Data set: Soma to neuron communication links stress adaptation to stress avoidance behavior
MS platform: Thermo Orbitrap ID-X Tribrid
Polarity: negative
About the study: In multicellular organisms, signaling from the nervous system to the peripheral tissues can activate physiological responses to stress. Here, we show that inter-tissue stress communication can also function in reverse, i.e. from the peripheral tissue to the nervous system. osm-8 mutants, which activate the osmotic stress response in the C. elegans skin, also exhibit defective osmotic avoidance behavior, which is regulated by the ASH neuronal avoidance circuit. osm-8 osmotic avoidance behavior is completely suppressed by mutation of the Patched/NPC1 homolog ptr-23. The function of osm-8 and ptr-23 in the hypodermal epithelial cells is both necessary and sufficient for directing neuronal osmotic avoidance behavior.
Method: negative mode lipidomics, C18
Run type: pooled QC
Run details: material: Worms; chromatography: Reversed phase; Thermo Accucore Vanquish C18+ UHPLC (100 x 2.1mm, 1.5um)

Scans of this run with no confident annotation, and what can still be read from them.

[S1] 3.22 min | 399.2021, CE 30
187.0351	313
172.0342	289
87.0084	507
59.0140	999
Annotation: Best ion formula, uncertain: C20H31O8-. The spectrum may be mixed.
Assigned peaks: 59.0140 C2H3O2- | 87.0084 C3H3O3-

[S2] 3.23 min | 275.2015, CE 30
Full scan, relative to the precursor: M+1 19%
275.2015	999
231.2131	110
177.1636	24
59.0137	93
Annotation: Composition C18H27O2-; not identified further.

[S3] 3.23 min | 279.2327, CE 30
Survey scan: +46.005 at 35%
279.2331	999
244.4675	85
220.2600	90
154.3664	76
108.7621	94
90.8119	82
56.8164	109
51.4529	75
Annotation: Best ion formula, uncertain: C18H31O2-. Another ion of the same compound would help confirm this.

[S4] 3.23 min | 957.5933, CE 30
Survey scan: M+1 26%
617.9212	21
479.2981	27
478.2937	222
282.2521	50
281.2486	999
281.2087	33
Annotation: Best ion formula, uncertain: C46H91N2O14P2-.
Assigned peaks: 281.2486 C18H33O2- | 478.2937 C23H45NO7P-

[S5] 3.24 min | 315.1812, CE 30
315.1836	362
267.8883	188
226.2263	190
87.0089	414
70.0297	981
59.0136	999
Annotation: Composition C16H27O6-; not identified further. This scan alone may not settle the call. The spectrum may be mixed.
Assigned peaks: 59.0136 C2H3O2- | 87.0089 C3H3O3- | 315.1836 C16H27O6- (precursor)

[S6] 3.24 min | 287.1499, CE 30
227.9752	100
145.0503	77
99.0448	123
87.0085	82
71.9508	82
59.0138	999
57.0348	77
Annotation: Best ion formula, uncertain: C14H23O6-. The spectrum may be mixed.
Assigned peaks: 57.0348 C3H5O- | 59.0138 C2H3O2- | 87.0085 C3H3O3- | 99.0448 C5H7O2- | 145.0503 C6H9O4-

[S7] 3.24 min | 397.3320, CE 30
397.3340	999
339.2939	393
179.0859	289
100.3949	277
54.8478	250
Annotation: Composition C24H45O4-; not identified further. This scan alone may not settle the call. The spectrum may be mixed.

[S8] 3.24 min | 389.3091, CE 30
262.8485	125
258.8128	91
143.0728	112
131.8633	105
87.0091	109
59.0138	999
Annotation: Formula candidates: C22H45O3S- (50% of fragment height). The spectrum may be mixed.

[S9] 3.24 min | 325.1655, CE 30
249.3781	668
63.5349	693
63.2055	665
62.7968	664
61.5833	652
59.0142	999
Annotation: Composition C17H25O6-; not identified further. Another ion of the same compound would help confirm this. The spectrum may be mixed.

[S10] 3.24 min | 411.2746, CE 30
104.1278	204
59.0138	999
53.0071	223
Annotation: Best ion formula, uncertain: C23H39O6-. The spectrum may be mixed.
Assigned peaks: 59.0138 C2H3O2-

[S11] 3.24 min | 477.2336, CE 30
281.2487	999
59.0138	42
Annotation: Best ion formula, uncertain: C22H37O11-. This scan alone may not settle the call. The spectrum may be mixed.
Assigned peaks: 59.0138 C2H3O2- | 281.2487 C18H33O2-

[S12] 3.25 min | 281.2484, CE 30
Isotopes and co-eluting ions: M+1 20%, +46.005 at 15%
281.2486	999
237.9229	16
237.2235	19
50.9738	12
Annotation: Best ion formula, uncertain: C18H33O2-. This scan alone may not settle the call.

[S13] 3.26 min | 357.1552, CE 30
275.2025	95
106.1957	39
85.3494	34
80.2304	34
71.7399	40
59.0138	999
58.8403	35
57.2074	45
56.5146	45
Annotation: Composition C17H25O8-; not identified further. This scan alone may not settle the call. The spectrum may be mixed.
Assigned peaks: 59.0138 C2H3O2-

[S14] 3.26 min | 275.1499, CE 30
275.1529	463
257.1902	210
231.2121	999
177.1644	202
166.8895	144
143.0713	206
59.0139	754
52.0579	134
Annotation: Best ion formula, uncertain: C13H23O6-. This scan alone may not settle the call. The spectrum may be mixed.

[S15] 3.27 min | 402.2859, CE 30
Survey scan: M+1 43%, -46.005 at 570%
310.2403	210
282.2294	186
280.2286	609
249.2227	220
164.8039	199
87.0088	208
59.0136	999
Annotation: Composition C21H40NO6-; not identified further. This scan alone may not settle the call.
Assigned peaks: 59.0136 C2H3O2- | 87.0088 C3H3O3- | 249.2227 C17H29O- | 280.2286 C17H30NO2-

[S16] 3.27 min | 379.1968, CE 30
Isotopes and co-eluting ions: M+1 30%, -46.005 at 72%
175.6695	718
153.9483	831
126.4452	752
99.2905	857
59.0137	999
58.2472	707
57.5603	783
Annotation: Best ion formula, uncertain: C17H31O9-. This scan alone may not settle the call. Much of the strong signal is not assigned to this ion.

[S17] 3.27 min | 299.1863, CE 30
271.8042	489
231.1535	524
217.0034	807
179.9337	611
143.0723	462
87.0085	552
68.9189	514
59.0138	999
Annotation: Best ion formula, uncertain: C16H27O5-. This scan alone may not settle the call. The spectrum may be mixed.

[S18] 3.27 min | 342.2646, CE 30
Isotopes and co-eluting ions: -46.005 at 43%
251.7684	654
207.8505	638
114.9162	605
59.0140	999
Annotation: Composition C19H36NO4-; not identified further. Much of the strong signal is not assigned to this ion.

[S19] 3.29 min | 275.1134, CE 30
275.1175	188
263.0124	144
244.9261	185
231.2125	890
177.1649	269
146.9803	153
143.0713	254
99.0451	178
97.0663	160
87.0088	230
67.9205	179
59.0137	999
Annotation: Best ion formula, uncertain: C12H19O7-. This scan alone may not settle the call. The spectrum may be mixed.
Assigned peaks: 59.0137 C2H3O2- | 87.0088 C3H3O3- | 97.0663 C6H9O- | 99.0451 C5H7O2- | 143.0713 C7H11O3-

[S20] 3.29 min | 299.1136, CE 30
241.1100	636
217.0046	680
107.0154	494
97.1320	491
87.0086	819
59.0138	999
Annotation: Composition C14H19O7-; not identified further. This scan alone may not settle the call. The spectrum may be mixed.

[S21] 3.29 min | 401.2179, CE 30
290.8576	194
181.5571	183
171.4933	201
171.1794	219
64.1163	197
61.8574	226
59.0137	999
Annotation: Best ion formula, uncertain: C20H33O8-. Much of the strong signal is not assigned to this ion. The spectrum may be mixed.

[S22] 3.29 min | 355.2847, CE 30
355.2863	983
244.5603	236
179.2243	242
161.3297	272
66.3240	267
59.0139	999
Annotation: Composition C21H39O4-; not identified further. This scan alone may not settle the call. The spectrum may be mixed.

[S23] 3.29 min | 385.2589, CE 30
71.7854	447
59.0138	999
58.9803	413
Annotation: Best ion formula, uncertain: C21H37O6-. This scan alone may not settle the call. The spectrum may be mixed.
Assigned peaks: 59.0138 C2H3O2-

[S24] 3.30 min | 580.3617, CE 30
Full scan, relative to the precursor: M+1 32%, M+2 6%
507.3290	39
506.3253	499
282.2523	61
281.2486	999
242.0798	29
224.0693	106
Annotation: A weak lead: LPC 18:1, C26H52NO7P, [M+CH3COO]-.
Assigned peaks: 224.0693 C7H15NO5P- | 281.2486 C18H33O2- | 506.3253 C25H49NO7P- loss of C3H6O2

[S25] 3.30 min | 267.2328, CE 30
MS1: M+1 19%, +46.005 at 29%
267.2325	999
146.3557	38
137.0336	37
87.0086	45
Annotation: Best ion formula, uncertain: C17H31O2-. Another ion of the same compound would help confirm this.
